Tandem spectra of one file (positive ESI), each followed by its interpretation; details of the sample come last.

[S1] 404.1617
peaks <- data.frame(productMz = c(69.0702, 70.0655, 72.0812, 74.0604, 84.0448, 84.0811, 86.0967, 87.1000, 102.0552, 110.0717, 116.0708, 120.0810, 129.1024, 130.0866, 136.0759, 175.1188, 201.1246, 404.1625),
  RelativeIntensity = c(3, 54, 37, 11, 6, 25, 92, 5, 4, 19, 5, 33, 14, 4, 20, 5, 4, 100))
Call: Low-mass fragments fit 136.0759 C8H10NO+, 129.1024 C6H13N2O+, 120.0810 C8H10N+, 116.0708 C5H10NO2+, 110.0717 C5H8N3+, 86.0967 C5H12N+, 84.0811 C5H10N+, 84.0448 C4H6NO+, 74.0604 C3H8NO+, 72.0812 C4H10N+, 70.0655 C4H8N+. No formula scored well. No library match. RT 3.0 min.

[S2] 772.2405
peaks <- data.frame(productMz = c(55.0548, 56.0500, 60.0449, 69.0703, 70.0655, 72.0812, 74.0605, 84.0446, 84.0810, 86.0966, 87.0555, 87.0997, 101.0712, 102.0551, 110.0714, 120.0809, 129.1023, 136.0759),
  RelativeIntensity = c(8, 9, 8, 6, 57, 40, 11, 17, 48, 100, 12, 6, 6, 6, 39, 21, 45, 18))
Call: Low-mass fragments fit 136.0759 C8H10NO+, 129.1023 C6H13N2O+, 120.0809 C8H10N+, 110.0714 C5H8N3+, 102.0551 C4H8NO2+, 101.0712 C4H9N2O+, 87.0555 C3H7N2O+, 86.0966 C5H12N+, 84.0810 C5H10N+, 84.0446 C4H6NO+, 74.0605 C3H8NO+, 72.0812 C4H10N+, 70.0655 C4H8N+, 69.0703 C5H9+, 60.0449 C2H6NO+, 56.0500 C3H6N+, 55.0548 C4H7+. No formula scored well. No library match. RT 4.1 min.

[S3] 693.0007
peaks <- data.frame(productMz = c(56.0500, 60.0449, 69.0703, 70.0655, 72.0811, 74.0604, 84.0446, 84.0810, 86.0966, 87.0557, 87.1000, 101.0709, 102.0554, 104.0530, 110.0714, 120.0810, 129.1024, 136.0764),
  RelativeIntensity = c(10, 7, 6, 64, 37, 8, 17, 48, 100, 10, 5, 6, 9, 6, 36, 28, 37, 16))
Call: Low-mass fragments fit 136.0764 C8H10NO+, 129.1024 C6H13N2O+, 120.0810 C8H10N+, 110.0714 C5H8N3+, 102.0554 C4H8NO2+, 101.0709 C4H9N2O+, 87.0557 C3H7N2O+, 86.0966 C5H12N+, 84.0810 C5H10N+, 84.0446 C4H6NO+, 74.0604 C3H8NO+, 72.0811 C4H10N+, 70.0655 C4H8N+, 69.0703 C5H9+, 60.0449 C2H6NO+, 56.0500 C3H6N+. No formula scored well. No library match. RT 4.2 min.

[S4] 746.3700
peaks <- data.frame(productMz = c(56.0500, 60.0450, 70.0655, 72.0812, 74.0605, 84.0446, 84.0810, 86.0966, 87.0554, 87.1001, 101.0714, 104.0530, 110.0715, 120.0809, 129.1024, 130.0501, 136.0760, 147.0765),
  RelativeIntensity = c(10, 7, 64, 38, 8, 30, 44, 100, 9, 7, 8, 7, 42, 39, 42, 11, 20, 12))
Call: Low-mass fragments fit 147.0765 C5H11N2O3+, 136.0760 C8H10NO+, 130.0501 C5H8NO3+, 129.1024 C6H13N2O+, 120.0809 C8H10N+, 110.0715 C5H8N3+, 101.0714 C4H9N2O+, 87.0554 C3H7N2O+, 86.0966 C5H12N+, 84.0810 C5H10N+, 84.0446 C4H6NO+, 74.0605 C3H8NO+, 72.0812 C4H10N+, 70.0655 C4H8N+, 60.0450 C2H6NO+, 56.0500 C3H6N+. Tentative formulas, best first: C34H56N3O15+ (score 0.34, explains 94%). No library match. RT 4.2 min.

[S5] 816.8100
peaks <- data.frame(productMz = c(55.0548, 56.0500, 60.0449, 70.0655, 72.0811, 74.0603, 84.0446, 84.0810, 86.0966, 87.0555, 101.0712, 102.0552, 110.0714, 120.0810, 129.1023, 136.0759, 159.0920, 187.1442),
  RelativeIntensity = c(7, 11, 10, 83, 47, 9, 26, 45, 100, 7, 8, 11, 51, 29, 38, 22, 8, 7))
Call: Low-mass fragments fit 159.0920 C10H11N2+, 136.0759 C8H10NO+, 129.1023 C6H13N2O+, 120.0810 C8H10N+, 110.0714 C5H8N3+, 102.0552 C4H8NO2+, 101.0712 C4H9N2O+, 87.0555 C3H7N2O+, 86.0966 C5H12N+, 84.0810 C5H10N+, 84.0446 C4H6NO+, 74.0603 C3H8NO+, 72.0811 C4H10N+, 70.0655 C4H8N+, 60.0449 C2H6NO+, 56.0500 C3H6N+, 55.0548 C4H7+. No formula scored well. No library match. RT 4.4 min.

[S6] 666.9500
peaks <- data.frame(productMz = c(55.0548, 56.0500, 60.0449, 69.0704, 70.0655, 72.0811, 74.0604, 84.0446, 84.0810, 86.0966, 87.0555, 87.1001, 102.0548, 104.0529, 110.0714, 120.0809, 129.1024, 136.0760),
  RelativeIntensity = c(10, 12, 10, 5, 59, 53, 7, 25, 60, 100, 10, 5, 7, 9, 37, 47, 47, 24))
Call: Low-mass fragments fit 136.0760 C8H10NO+, 129.1024 C6H13N2O+, 120.0809 C8H10N+, 110.0714 C5H8N3+, 102.0548 C4H8NO2+, 87.0555 C3H7N2O+, 86.0966 C5H12N+, 84.0810 C5H10N+, 84.0446 C4H6NO+, 74.0604 C3H8NO+, 72.0811 C4H10N+, 70.0655 C4H8N+, 69.0704 C5H9+, 60.0449 C2H6NO+, 56.0500 C3H6N+, 55.0548 C4H7+. No formula scored well. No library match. RT 4.5 min.

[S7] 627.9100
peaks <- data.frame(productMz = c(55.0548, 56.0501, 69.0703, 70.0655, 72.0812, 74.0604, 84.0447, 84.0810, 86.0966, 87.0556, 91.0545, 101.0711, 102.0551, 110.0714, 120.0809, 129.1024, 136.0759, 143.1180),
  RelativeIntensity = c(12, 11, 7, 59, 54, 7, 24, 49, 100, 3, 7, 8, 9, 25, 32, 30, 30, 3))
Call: Low-mass fragments fit 136.0759 C8H10NO+, 129.1024 C6H13N2O+, 120.0809 C8H10N+, 110.0714 C5H8N3+, 102.0551 C4H8NO2+, 101.0711 C4H9N2O+, 91.0545 C7H7+, 86.0966 C5H12N+, 84.0810 C5H10N+, 84.0447 C4H6NO+, 74.0604 C3H8NO+, 72.0812 C4H10N+, 70.0655 C4H8N+, 69.0703 C5H9+, 56.0501 C3H6N+, 55.0548 C4H7+. No formula scored well. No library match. RT 4.5 min.

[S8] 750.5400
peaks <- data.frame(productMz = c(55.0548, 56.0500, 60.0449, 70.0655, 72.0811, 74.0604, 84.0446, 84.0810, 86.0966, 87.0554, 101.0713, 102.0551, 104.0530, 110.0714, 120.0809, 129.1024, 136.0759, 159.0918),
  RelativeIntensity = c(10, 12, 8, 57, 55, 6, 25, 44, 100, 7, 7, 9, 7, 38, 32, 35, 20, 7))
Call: Low-mass fragments fit 159.0918 C10H11N2+, 136.0759 C8H10NO+, 129.1024 C6H13N2O+, 120.0809 C8H10N+, 110.0714 C5H8N3+, 102.0551 C4H8NO2+, 101.0713 C4H9N2O+, 87.0554 C3H7N2O+, 86.0966 C5H12N+, 84.0810 C5H10N+, 84.0446 C4H6NO+, 74.0604 C3H8NO+, 72.0811 C4H10N+, 70.0655 C4H8N+, 60.0449 C2H6NO+, 56.0500 C3H6N+, 55.0548 C4H7+. No formula scored well. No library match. RT 4.6 min.

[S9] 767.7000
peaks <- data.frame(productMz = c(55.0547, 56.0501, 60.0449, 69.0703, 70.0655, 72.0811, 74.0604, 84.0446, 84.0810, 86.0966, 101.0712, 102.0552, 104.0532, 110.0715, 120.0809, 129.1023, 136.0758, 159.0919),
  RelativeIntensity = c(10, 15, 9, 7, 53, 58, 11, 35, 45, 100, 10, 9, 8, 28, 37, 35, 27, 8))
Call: Low-mass fragments fit 159.0919 C10H11N2+, 136.0758 C8H10NO+, 129.1023 C6H13N2O+, 120.0809 C8H10N+, 110.0715 C5H8N3+, 102.0552 C4H8NO2+, 101.0712 C4H9N2O+, 86.0966 C5H12N+, 84.0810 C5H10N+, 84.0446 C4H6NO+, 74.0604 C3H8NO+, 72.0811 C4H10N+, 70.0655 C4H8N+, 69.0703 C5H9+, 60.0449 C2H6NO+, 56.0501 C3H6N+, 55.0547 C4H7+. No formula scored well. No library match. RT 4.9 min.

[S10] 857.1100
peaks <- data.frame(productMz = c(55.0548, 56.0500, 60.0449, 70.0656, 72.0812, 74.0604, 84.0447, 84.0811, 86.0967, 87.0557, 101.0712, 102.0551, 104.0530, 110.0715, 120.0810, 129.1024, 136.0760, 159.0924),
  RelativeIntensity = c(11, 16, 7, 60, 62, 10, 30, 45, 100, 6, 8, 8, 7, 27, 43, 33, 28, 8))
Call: Low-mass fragments fit 159.0924 C10H11N2+, 136.0760 C8H10NO+, 129.1024 C6H13N2O+, 120.0810 C8H10N+, 110.0715 C5H8N3+, 102.0551 C4H8NO2+, 101.0712 C4H9N2O+, 87.0557 C3H7N2O+, 86.0967 C5H12N+, 84.0811 C5H10N+, 84.0447 C4H6NO+, 74.0604 C3H8NO+, 72.0812 C4H10N+, 70.0656 C4H8N+, 60.0449 C2H6NO+, 56.0500 C3H6N+, 55.0548 C4H7+. No formula scored well. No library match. RT 5.0 min.

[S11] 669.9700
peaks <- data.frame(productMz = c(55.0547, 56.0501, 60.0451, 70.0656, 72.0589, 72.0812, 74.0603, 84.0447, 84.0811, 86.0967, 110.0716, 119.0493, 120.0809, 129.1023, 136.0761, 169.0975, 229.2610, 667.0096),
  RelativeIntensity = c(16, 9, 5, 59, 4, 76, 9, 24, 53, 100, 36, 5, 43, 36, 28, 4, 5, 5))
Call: Low-mass fragments fit 136.0761 C8H10NO+, 129.1023 C6H13N2O+, 120.0809 C8H10N+, 110.0716 C5H8N3+, 86.0967 C5H12N+, 84.0811 C5H10N+, 84.0447 C4H6NO+, 74.0603 C3H8NO+, 72.0812 C4H10N+, 70.0656 C4H8N+, 56.0501 C3H6N+, 55.0547 C4H7+. No formula scored well. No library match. RT 5.2 min.

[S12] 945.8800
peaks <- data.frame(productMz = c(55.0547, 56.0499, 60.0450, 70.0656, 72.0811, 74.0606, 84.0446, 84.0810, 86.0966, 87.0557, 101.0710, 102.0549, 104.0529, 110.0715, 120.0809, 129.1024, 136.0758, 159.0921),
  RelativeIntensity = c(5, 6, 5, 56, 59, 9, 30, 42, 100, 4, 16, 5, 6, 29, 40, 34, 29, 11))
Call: Low-mass fragments fit 159.0921 C10H11N2+, 136.0758 C8H10NO+, 129.1024 C6H13N2O+, 120.0809 C8H10N+, 110.0715 C5H8N3+, 101.0710 C4H9N2O+, 86.0966 C5H12N+, 84.0810 C5H10N+, 84.0446 C4H6NO+, 74.0606 C3H8NO+, 72.0811 C4H10N+, 70.0656 C4H8N+, 60.0450 C2H6NO+, 56.0499 C3H6N+. No formula scored well. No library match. RT 5.4 min.

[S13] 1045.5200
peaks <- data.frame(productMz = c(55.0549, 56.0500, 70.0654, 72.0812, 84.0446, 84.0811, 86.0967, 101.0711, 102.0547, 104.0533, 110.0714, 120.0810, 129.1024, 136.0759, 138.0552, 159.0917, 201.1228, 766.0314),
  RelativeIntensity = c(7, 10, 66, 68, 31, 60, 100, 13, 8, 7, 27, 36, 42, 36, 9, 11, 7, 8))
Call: Low-mass fragments fit 159.0917 C10H11N2+, 138.0552 C7H8NO2+, 136.0759 C8H10NO+, 129.1024 C6H13N2O+, 120.0810 C8H10N+, 110.0714 C5H8N3+, 102.0547 C4H8NO2+, 101.0711 C4H9N2O+, 86.0967 C5H12N+, 84.0811 C5H10N+, 84.0446 C4H6NO+, 72.0812 C4H10N+, 70.0654 C4H8N+, 56.0500 C3H6N+, 55.0549 C4H7+. No formula scored well. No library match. RT 5.5 min.

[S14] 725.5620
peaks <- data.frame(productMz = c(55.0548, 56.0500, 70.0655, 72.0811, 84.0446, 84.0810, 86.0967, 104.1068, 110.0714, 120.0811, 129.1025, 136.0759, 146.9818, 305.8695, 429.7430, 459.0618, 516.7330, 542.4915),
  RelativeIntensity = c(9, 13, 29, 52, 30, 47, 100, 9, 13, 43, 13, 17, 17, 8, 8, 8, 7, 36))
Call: Low-mass fragments fit 136.0759 C8H10NO+, 129.1025 C6H13N2O+, 120.0811 C8H10N+, 110.0714 C5H8N3+, 104.1068 C5H14NO+, 86.0967 C5H12N+, 84.0810 C5H10N+, 84.0446 C4H6NO+, 72.0811 C4H10N+, 70.0655 C4H8N+, 56.0500 C3H6N+, 55.0548 C4H7+. No formula scored well. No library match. RT 6.6 min.

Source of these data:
Sample origin: Mus musculus
MS platform: Q Exactive
Study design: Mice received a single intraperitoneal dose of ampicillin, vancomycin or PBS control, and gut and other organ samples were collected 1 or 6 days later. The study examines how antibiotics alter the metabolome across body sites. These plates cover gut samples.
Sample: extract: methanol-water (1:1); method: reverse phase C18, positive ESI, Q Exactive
Dataset: ABX 3D Mouse Plates 1-16
Accession: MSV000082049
